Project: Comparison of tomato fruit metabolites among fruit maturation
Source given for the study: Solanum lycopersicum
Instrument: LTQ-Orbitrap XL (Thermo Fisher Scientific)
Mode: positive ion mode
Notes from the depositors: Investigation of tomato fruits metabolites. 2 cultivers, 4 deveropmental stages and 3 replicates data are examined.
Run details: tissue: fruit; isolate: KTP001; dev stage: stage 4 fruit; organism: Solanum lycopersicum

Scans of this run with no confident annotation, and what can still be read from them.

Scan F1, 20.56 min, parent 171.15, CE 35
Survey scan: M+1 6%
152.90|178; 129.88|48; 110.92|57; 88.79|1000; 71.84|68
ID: Ion formula probably C9H19N2O+. This spectrum alone may not be enough to confirm it.

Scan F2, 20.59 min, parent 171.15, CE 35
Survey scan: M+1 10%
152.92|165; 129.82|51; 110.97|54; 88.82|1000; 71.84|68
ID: Ion formula probably C9H19N2O+. This spectrum alone may not be enough to confirm it.

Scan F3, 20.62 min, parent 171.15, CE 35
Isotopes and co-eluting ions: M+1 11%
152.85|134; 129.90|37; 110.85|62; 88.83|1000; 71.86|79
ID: Ion formula probably C9H19N2O+. This spectrum alone may not be enough to confirm it.

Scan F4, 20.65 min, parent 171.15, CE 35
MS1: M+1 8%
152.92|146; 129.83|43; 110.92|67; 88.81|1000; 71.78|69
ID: Ion formula probably C9H19N2O+. This spectrum alone may not be enough to confirm it.

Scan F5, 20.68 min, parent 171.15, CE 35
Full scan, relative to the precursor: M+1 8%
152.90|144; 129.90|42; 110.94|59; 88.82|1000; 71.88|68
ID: Ion formula probably C9H19N2O+. This spectrum alone may not be enough to confirm it.

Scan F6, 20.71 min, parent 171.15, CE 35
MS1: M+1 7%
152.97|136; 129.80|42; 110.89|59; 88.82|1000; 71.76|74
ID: Ion formula probably C9H19N2O+. This spectrum alone may not be enough to confirm it.

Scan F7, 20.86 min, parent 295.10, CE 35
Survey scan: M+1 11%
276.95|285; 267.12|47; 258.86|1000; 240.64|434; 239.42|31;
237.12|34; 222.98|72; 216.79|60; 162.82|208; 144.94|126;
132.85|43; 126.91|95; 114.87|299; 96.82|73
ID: Ion formula probably C11H19O9+. This spectrum alone may not be enough to confirm it.

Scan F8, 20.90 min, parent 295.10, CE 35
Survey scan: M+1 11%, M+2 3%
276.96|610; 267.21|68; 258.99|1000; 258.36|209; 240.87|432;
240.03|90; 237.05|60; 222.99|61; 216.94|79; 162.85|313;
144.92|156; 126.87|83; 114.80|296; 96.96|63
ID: Ion formula probably C11H19O9+. This spectrum alone may not be enough to confirm it.

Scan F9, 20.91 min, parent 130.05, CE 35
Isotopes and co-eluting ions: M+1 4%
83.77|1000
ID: Ion formula probably C5H8NO3+. This spectrum alone may not be enough to confirm it.

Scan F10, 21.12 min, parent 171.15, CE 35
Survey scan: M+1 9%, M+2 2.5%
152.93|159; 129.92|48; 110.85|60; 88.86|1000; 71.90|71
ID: Ion formula probably C9H19N2O+. This spectrum alone may not be enough to confirm it.

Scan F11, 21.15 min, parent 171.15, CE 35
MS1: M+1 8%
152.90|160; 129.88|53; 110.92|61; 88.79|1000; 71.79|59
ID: Ion formula probably C9H19N2O+. This spectrum alone may not be enough to confirm it.

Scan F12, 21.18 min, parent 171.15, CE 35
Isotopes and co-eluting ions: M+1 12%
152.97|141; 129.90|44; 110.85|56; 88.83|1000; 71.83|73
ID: Ion formula probably C9H19N2O+. This spectrum alone may not be enough to confirm it.

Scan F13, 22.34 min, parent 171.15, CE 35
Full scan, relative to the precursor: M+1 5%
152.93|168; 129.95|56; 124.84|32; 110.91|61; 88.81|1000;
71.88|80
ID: Ion formula probably C9H19N2O+. This spectrum alone may not be enough to confirm it.

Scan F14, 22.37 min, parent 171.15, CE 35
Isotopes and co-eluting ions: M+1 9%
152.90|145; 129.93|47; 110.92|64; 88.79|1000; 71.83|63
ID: Ion formula probably C9H19N2O+. This spectrum alone may not be enough to confirm it.

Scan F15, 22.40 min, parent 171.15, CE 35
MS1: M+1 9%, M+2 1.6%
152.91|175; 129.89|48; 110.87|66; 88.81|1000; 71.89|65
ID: Ion formula probably C9H19N2O+. This spectrum alone may not be enough to confirm it.

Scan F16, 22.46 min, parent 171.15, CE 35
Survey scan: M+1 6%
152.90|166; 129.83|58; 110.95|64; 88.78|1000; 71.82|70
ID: Ion formula probably C9H19N2O+. This spectrum alone may not be enough to confirm it.

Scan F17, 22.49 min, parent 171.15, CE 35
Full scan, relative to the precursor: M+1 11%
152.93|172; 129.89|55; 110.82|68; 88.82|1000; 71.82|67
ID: Ion formula probably C9H19N2O+. This spectrum alone may not be enough to confirm it.

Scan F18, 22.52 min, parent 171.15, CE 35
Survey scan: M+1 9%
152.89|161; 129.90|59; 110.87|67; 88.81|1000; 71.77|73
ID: Ion formula probably C9H19N2O+. This spectrum alone may not be enough to confirm it.

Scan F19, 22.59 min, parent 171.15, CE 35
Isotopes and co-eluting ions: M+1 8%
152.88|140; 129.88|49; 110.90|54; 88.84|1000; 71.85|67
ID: Ion formula probably C9H19N2O+. This spectrum alone may not be enough to confirm it.

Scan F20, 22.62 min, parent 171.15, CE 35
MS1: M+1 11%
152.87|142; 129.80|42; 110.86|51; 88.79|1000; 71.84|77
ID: Ion formula probably C9H19N2O+. This spectrum alone may not be enough to confirm it.

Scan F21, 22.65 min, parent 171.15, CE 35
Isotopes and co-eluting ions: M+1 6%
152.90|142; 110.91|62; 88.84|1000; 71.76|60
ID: Ion formula probably C9H19N2O+. This spectrum alone may not be enough to confirm it.

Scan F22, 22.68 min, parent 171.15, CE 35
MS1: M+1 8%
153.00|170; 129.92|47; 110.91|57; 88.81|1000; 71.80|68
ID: Ion formula probably C9H19N2O+. This spectrum alone may not be enough to confirm it.

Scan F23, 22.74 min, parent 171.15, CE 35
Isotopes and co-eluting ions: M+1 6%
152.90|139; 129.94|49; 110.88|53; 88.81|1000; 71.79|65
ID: Ion formula probably C9H19N2O+. This spectrum alone may not be enough to confirm it.

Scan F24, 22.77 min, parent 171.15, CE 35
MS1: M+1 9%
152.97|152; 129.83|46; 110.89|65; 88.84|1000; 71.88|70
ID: Ion formula probably C9H19N2O+. This spectrum alone may not be enough to confirm it.

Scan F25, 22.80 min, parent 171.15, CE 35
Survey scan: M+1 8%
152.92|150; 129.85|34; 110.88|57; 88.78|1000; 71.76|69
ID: Ion formula probably C9H19N2O+. This spectrum alone may not be enough to confirm it.

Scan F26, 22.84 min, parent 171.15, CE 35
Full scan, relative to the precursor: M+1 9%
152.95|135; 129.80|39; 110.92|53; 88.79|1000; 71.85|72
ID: Ion formula probably C9H19N2O+. This spectrum alone may not be enough to confirm it.

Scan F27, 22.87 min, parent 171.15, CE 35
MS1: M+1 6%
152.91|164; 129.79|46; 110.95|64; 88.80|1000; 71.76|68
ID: Ion formula probably C9H19N2O+. This spectrum alone may not be enough to confirm it.

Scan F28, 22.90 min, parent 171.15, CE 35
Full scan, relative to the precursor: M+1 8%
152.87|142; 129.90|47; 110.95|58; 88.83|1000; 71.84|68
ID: Ion formula probably C9H19N2O+. This spectrum alone may not be enough to confirm it.

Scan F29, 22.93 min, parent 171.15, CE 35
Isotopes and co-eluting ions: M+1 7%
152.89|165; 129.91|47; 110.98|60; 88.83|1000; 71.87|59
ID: Ion formula probably C9H19N2O+. This spectrum alone may not be enough to confirm it.
